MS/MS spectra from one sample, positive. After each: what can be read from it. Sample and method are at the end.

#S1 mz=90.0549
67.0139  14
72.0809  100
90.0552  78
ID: The ion is C3H8NO2+. This scan alone may not settle the call. RT = 9.7 min CE 40.

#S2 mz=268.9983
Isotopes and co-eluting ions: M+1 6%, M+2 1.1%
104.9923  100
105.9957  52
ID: Likely salt cluster ion: C6H9O6Na4+. This scan alone may not settle the call. RT = 9.5 min CE 40.

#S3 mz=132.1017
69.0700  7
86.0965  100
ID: [M+H]+ of C6H13NO2; a weak lead is Leucine, CC(C)CC(N)C(=O)O or something close to it. Class: Carboxylic acids and derivatives. RT = 9.6 min CE 40.
Annotated peaks: 69.0700 C5H9+ loss of CH5NO2; 86.0965 C5H12N+ loss of CH2O2
Possible structures for C6H13NO2 [M+H]+ (probability): Leucine, CC(C)CC(N)C(=O)O (27%); Isoleucine, CCC(C)C(N)C(=O)O (10%); none of these (63%)

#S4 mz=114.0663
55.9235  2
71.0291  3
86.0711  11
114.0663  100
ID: Ion C4H8N3O+, likely [M+H]+ of C4H7N3O; structure open. RT = 9.5 min CE 40.
Annotated peaks: 86.0711 C3H8N3+ loss of CO; 114.0663 C4H8N3O+ precursor
Possible structures for C4H7N3O [M+H]+ (probability): Creatinine, CN1CC(=O)NC1=N (30%); none of these (70%)

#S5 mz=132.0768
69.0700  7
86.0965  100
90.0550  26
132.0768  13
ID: The ion is C4H10N3O2+. Much of the strong signal is not assigned to this ion. The spectrum may be mixed. RT = 9.7 min CE 40.

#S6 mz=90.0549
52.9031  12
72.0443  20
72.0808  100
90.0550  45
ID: Ion C3H8NO2+, likely [M+H]+ of C3H7NO2; structure open. RT = 9.5 min CE 40.

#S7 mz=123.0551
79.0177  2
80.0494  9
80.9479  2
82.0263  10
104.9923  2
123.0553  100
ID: The ion is C6H7N2O+. The spectrum may be mixed. RT = 9.6 min CE 40.

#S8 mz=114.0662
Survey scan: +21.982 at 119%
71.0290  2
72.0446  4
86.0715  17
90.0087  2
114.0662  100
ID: Ion C4H8N3O+, likely [M+H]+ of C4H7N3O; structure open. RT = 9.7 min CE 40.
Annotated peaks: 72.0446 C3H6NO+ loss of CH2N2; 86.0715 C3H8N3+ loss of CO; 114.0662 C4H8N3O+ precursor
Possible structures for C4H7N3O [M+H]+ (probability): Creatinine, Cn1cc(O)nc1N (35%); none of these (65%)

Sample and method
Organism or sample type: Mus musculus
Instrument: Thermo Q Exactive Plus Orbitrap
Preparation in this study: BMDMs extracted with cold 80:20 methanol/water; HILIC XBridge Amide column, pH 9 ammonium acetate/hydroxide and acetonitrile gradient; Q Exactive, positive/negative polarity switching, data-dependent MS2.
Run details: material: bone marrow-derived macrophages; treatment: untreated; genotype: ApoE knockout; chromatography: HILIC; XBridge Amide (100 x 4.6mm, 3.5um)
Data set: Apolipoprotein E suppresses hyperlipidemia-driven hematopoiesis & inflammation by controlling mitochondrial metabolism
